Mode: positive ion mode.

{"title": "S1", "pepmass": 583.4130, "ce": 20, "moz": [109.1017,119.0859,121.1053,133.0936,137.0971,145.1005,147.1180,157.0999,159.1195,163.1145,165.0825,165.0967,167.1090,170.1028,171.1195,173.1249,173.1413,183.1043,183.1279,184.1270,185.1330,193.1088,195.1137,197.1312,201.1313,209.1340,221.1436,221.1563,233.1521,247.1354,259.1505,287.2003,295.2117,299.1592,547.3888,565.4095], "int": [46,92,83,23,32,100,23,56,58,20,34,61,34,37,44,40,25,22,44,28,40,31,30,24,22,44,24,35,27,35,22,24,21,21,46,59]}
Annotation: Small ions: 170.1028 C6H12N5O+, 147.1180 C11H15+, 137.0971 C9H13O+, 119.0859 C9H11+, 109.1017 C8H13+. Observed at 155 s.

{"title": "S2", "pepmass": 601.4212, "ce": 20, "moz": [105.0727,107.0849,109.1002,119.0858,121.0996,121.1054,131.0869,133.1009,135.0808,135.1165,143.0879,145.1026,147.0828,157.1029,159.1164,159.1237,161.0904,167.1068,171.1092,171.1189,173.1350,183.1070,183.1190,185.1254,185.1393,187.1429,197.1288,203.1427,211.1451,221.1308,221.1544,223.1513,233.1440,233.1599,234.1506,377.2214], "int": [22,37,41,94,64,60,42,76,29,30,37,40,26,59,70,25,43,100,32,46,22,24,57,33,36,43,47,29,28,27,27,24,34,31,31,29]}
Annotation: Best ion formula, uncertain: C40H57O4+. This ion alone may not settle the call. Much of the strong signal is not assigned to this ion. Observed at 155 s.

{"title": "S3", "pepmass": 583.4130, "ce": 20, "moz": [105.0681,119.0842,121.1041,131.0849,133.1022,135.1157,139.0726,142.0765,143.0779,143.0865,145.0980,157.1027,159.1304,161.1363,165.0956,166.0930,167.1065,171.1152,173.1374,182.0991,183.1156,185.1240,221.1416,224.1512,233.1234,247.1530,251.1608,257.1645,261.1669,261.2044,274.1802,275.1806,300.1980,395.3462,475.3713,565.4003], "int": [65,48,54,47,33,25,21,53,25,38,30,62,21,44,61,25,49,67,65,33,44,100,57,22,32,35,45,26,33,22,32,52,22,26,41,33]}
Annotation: Small ions: 143.0865 C11H11+, 133.1022 C10H13+. Observed at 155 s.

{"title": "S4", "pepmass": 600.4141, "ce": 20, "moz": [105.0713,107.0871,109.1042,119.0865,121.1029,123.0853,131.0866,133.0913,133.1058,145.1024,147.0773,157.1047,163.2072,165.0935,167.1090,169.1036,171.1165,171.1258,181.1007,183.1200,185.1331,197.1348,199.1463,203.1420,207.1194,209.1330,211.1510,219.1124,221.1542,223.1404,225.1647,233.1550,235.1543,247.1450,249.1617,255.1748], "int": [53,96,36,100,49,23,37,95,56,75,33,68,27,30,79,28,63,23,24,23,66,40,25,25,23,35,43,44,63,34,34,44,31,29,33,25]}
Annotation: Small ions: 171.1165 C13H15+, 145.1024 C11H13+, 131.0866 C10H11+, 119.0865 C9H11+. Observed at 155 s.

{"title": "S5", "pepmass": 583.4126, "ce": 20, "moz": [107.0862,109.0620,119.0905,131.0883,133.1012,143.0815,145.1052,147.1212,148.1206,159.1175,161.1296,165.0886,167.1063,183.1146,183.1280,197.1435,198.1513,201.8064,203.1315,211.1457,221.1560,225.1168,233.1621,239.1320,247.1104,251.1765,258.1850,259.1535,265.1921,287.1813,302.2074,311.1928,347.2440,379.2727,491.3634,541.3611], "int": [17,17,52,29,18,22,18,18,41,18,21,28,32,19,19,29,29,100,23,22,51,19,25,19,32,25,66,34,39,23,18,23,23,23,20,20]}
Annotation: Ion formula C40H55O3+; adduct and structure open. This ion alone may not settle the call. Much of the strong signal is not assigned to this ion. Observed at 156 s.

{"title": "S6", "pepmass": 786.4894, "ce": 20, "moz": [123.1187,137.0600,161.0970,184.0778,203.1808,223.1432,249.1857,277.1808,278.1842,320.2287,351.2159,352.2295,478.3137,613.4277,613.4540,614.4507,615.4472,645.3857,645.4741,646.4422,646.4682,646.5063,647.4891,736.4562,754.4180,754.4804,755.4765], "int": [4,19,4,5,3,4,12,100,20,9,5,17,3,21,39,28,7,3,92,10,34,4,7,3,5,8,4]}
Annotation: Best ion formula, uncertain: C41H73NO11P+. Observed at 156 s.
Possible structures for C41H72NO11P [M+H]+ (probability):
CCCCCC=CCC=CCCCCCCCC(=O)OC(COC(=O)CC=CCC1C(O)CC(O)C1C=CC(O)CCCCC)COP(=O)(O)OCCN 6%
CCCCCCC=CCCCCCCCC(=O)OCC(COP(=O)(O)OCCN)OC(=O)CCCC=CCC1C(O)CC(=O)C1C=CC(O)CCCCC 4%
CCCCCC=CCC=CCCCCCCCC(=O)OCC(COP(=O)(O)OCCN)OC(=O)CC=CCC1C(O)CC(O)C1C=CC(O)CCCCC 4%
CCC=CCC(O)C=CC1C2CC(OO2)C1CC=CCCCC(=O)OC(COC(=O)CCCCCCCCCCCCCCC)COP(=O)(O)OCCN 4%
something else 82%
Fragment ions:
647.4891 C39H67O7+ (C2H6NO4P lost)
646.5063 C39H68NO6+ (C2H5O5P lost)
646.4422 C34H65NO8P+ (C7H8O3 lost)
645.4741 C39H65O7+ (C2H8NO4P lost)
352.2295 C23H30NO2+
351.2159 C20H31O5+
277.1808 C17H25O3+
249.1857 C16H25O2+
161.0970 C11H13O+
137.0600 C8H9O2+

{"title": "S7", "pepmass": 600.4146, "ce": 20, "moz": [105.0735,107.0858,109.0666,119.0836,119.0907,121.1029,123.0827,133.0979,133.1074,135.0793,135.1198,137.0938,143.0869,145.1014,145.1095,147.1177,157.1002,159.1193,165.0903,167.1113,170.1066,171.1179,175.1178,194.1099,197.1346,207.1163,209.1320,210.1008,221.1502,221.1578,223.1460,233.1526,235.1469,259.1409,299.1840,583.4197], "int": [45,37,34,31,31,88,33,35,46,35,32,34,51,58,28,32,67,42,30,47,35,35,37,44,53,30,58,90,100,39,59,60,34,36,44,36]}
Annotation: Small ions: 171.1179 C13H15+, 147.1177 C11H15+, 145.1014 C11H13+, 107.0858 C8H11+. Observed at 157 s.

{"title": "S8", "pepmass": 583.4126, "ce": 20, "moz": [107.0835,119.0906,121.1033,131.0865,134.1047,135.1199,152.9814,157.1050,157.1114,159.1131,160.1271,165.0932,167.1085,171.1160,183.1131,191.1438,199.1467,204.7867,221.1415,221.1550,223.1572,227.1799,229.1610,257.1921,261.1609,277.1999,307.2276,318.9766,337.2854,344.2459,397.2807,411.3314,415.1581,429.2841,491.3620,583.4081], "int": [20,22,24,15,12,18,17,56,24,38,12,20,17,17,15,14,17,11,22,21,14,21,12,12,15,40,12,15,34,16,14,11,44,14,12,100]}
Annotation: Small ions: 131.0865 C10H11+. Observed at 157 s.

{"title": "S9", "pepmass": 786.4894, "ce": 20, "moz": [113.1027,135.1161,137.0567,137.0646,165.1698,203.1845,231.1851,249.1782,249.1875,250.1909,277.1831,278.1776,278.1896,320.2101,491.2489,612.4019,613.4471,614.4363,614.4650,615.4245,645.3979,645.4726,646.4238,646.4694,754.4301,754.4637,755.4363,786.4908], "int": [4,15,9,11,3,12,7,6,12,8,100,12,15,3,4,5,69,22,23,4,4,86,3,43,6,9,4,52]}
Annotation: Best ion formula, uncertain: C41H73NO11P+. Observed at 157 s.
Possible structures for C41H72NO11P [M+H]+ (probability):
CCCCCC=CCC=CCCCCCCCC(=O)OC(COC(=O)CC=CCC1C(O)CC(O)C1C=CC(O)CCCCC)COP(=O)(O)OCCN 6%
CCCCCCC=CCCCCCCCC(=O)OCC(COP(=O)(O)OCCN)OC(=O)CCCC=CCC1C(O)CC(=O)C1C=CC(O)CCCCC 4%
CCCCCC=CCC=CCCCCCCCC(=O)OCC(COP(=O)(O)OCCN)OC(=O)CC=CCC1C(O)CC(O)C1C=CC(O)CCCCC 4%
CCC=CCC(O)C=CC1C2CC(OO2)C1CC=CCCCC(=O)OC(COC(=O)CCCCCCCCCCCCCCC)COP(=O)(O)OCCN 4%
something else 82%
Fragment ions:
786.4908 C41H73NO11P+ precursor
754.4637 C40H69NO10P+ (CH4O lost)
645.4726 C39H65O7+ (C2H8NO4P lost)
614.4363 C30H65NO9P+ (C11H8O2 lost)
612.4019 C33H59NO7P+ (C8H14O4 lost)
277.1831 C20H23N+•
135.1161 C10H15+

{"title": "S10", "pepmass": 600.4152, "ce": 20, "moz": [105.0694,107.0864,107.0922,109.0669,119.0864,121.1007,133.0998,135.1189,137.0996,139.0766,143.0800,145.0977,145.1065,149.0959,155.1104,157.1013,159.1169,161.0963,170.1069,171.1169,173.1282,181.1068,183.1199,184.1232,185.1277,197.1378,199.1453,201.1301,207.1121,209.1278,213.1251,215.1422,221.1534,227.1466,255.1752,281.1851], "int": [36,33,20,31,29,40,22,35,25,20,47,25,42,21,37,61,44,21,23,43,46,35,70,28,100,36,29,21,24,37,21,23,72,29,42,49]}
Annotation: Small ions: 171.1169 C13H15+, 159.1169 C12H15+, 157.1013 C12H13+, 139.0766 C8H11O2+, 119.0864 C9H11+, 107.0864 C8H11+. Observed at 157 s.

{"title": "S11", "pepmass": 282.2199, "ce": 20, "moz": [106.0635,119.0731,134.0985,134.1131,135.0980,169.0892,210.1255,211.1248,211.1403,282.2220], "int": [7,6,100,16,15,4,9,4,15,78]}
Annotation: Ion formula C20H28N+; adduct and structure open. This scan alone may not settle the call. Much of the strong signal is not assigned to this ion. Observed at 158 s.

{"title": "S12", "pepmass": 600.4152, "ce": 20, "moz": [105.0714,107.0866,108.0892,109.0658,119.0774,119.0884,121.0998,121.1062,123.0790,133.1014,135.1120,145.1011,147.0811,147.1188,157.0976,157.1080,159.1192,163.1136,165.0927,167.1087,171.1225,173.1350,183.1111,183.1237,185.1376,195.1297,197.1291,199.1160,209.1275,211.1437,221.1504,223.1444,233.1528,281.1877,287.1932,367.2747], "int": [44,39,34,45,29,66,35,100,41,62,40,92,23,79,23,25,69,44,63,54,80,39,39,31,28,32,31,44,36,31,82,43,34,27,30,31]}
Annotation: Small ions: 145.1011 C11H13+, 135.1120 C5H15N2O2+, 133.1014 C10H13+, 109.0658 C7H9O+, 107.0866 C8H11+. Observed at 158 s.

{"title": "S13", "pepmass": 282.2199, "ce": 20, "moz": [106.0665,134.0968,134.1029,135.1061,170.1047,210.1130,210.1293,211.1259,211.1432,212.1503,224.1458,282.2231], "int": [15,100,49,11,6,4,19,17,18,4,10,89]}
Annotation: Ion C20H28N+, likely [M+H]+ of C20H27N; structure open. Likely class: Benzene and substituted derivatives. This scan alone may not settle the call. Observed at 158 s.
Possible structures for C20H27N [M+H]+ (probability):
N-phenyl-4-(2,4,4-trimethylpentan-2-yl)aniline, CC(C)(C)CC(C)(C)c1ccc(Nc2ccccc2)cc1 29%
DBDPA, CC(C)(C)c1ccc(Nc2ccc(C(C)(C)C)cc2)cc1 3%
something else 68%
Fragment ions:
282.2231 C20H28N+ precursor
210.1293 C15H16N+ (C5H12 lost)
134.0968 C9H12N+ (C11H16 lost)

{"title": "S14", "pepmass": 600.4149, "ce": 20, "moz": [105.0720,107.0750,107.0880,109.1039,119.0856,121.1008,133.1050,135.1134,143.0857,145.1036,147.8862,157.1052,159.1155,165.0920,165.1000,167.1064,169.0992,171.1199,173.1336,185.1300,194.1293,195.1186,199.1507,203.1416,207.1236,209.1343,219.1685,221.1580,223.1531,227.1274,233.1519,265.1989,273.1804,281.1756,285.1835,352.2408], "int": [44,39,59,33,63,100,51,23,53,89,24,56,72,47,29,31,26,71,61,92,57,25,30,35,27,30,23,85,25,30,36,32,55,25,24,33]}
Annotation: Small ions: 173.1336 C13H17+, 143.0857 C11H11+, 119.0856 C9H11+. Observed at 158 s.

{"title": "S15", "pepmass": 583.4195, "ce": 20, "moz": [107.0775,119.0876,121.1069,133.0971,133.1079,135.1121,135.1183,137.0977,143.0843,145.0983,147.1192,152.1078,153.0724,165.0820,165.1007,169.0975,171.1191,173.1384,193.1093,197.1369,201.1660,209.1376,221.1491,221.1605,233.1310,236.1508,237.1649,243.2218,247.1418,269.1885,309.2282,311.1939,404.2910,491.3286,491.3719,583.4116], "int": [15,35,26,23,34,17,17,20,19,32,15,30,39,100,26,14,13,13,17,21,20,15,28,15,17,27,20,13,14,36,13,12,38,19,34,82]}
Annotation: Small ions: 173.1384 C7H17N4O+, 152.1078 C9H14NO+, 135.1121 C5H15N2O2+. Observed at 159 s.

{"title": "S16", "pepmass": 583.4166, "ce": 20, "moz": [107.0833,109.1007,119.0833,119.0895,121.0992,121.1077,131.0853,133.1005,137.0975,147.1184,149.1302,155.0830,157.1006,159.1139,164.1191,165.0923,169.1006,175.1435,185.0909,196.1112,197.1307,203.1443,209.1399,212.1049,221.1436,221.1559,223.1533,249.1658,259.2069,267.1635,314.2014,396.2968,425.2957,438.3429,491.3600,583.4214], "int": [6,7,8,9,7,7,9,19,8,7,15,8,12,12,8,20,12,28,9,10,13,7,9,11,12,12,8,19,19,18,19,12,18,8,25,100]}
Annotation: Small ions: 131.0853 C10H11+, 109.1007 C8H13+. Observed at 160 s.

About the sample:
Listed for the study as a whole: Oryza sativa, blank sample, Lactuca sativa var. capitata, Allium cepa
Mass spectrometer: Waters Xevo G2 Q-Tof
Run details: growth med: soil (promix and vermiculite); organism: Valerianella locusta; tissue: leaf, stem
Data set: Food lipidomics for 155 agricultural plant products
